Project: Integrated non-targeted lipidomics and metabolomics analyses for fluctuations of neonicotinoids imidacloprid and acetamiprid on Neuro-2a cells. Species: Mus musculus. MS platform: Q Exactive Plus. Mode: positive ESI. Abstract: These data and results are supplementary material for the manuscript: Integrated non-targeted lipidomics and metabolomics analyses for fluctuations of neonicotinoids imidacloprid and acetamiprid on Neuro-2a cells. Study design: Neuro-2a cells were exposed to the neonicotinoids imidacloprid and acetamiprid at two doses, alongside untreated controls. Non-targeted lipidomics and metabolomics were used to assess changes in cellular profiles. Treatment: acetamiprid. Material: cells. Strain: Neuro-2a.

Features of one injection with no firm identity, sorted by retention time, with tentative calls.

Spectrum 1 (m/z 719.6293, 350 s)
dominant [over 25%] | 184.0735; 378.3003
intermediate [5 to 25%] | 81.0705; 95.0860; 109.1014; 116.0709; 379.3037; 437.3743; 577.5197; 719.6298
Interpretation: Small ions: 116.0709 C5H10NO2+, 109.1014 C8H13+, 95.0860 C7H11+, 81.0705 C6H9+.

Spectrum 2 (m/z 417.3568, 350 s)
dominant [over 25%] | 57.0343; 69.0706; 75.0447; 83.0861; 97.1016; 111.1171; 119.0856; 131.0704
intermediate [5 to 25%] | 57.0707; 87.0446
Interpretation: C24H49O5+; most likely C24H48O5 as [M+H]+. No structure assigned. Class: Glycerolipids.
Assigned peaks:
- 57.0343 C3H5O+
- 57.0707 C4H9+
- 69.0706 C5H9+
- 75.0447 C3H7O2+
- 83.0861 C6H11+
- 87.0446 C4H7O2+
- 97.1016 C7H13+
- 111.1171 C8H15+
- 119.0856 C9H11+
- 131.0704 C6H11O3+
Candidates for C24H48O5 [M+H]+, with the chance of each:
- CCCCCCCCC=CCCCCCCCCOCC(O)COCC(O)CO: 44%
- CCCCCCCCC=CCCCCCCCCOC(CO)COCC(O)CO: 12%
- none of these: 44%

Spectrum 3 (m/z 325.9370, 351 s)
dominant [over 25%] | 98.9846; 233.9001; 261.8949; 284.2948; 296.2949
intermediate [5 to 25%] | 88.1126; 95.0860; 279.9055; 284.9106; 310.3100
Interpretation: Reads as inorganic or metal-containing ion.

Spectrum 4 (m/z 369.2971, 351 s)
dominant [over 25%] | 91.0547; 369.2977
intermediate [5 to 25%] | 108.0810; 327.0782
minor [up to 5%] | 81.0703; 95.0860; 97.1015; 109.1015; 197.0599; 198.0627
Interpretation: Small ions: 109.1015 C8H13+, 108.0810 C7H10N+, 97.1015 C7H13+, 95.0860 C7H11+, 91.0547 C7H7+, 81.0703 C6H9+. Possible markers: 91.0547 (benzyl or tropylium).

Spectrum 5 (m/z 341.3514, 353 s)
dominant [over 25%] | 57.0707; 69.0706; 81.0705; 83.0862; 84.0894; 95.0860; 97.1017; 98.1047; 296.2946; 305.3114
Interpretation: Mass differences fit C2H7N to 296.2946. Small ions: 97.1017 C7H13+, 95.0860 C7H11+, 83.0862 C6H11+, 81.0705 C6H9+, 69.0706 C5H9+, 57.0707 C4H9+.

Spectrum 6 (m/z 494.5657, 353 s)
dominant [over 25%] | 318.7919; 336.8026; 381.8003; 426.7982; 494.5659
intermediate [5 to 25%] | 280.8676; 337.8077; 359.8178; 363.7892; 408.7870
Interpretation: Reads as inorganic or metal-containing ion.

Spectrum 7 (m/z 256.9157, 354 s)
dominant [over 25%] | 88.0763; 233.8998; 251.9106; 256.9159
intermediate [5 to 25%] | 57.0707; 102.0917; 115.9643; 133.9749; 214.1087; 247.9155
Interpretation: Unknown.

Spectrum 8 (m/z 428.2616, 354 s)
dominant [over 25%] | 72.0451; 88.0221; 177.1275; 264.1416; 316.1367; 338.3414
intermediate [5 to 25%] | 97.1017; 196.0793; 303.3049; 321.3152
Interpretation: C26H38NO2S+; most likely C26H37NO2S as [M+H]+. No structure assigned.
Assigned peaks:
- 72.0451 C3H6NO+
- 88.0221 C3H6NS+
- 97.1017 C7H13+
- 177.1275 C12H17O+
- 196.0793 C10H14NOS+
- 264.1416 C15H22NOS+
- 316.1367 C18H22NO2S+
Candidates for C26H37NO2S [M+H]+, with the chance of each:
- Cc1cc(Cc2cc(C)cc(C(C)(C)C)c2OC(=S)N(C)C)c(O)c(C(C)(C)C)c1 (in silico): 19%
- none of these: 81%

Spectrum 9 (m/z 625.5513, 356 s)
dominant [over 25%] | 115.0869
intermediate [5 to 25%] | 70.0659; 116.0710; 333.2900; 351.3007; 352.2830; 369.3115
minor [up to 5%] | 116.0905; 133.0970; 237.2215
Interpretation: [M+H]+ of C37H72N2O5; a weak lead is CCCCCCCCCCCCCCCC(=O)OC(CCCCCCCCCCCCC)CC(=O)NC(CCCN)C(=O)O or something close to it.
Assigned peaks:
- 70.0659 C4H8N+
- 115.0869 C5H11N2O+
- 116.0710 C5H10NO2+
- 333.2900 C21H37N2O+
- 351.3007 C21H39N2O2+
- 369.3115 C21H41N2O3+
Candidates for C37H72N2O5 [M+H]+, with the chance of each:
- CCCCCCCCCCCCCCCC(=O)OC(CCCCCCCCCCCCC)CC(=O)NC(CCCN)C(=O)O: 42%
- CCCCCCCCCCCCCCCC(=O)OC(CCCCCCCC)CCCCCCC(=O)NC(CCCN)C(=O)O: 4%
- none of these: 54%

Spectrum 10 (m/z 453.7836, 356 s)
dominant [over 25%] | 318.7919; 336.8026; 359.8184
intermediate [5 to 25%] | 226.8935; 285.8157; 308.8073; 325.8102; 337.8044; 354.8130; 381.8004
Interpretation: Reads as inorganic or metal-containing ion.

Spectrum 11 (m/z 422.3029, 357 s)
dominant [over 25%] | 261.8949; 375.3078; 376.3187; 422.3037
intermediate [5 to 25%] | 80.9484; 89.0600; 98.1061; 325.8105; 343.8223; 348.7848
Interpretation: Small ions: 89.0600 C4H9O2+. Possible markers: 89.0600 (polyethylene glycol unit).

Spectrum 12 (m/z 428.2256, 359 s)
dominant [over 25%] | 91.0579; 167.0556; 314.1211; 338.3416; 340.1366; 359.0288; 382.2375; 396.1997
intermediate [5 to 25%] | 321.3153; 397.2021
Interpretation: Mass differences fit CH4O to 396.1997.

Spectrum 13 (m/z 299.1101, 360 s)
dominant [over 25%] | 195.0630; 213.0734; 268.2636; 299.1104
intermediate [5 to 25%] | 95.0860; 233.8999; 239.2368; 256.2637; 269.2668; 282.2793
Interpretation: C12H20NaO7+; most likely C12H20O7 as [M+Na]+. No structure assigned.

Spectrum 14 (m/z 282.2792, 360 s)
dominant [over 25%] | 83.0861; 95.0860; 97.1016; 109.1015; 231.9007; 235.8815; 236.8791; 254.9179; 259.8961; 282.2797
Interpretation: Composition C18H36NO+; not identified further.

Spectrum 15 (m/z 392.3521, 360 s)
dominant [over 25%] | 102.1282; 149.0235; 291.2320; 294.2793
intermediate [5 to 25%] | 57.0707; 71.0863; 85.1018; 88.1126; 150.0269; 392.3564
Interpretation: Small ions: 102.1282 C6H16N+, 88.1126 C5H14N+, 85.1018 C6H13+, 71.0863 C5H11+, 57.0707 C4H9+.
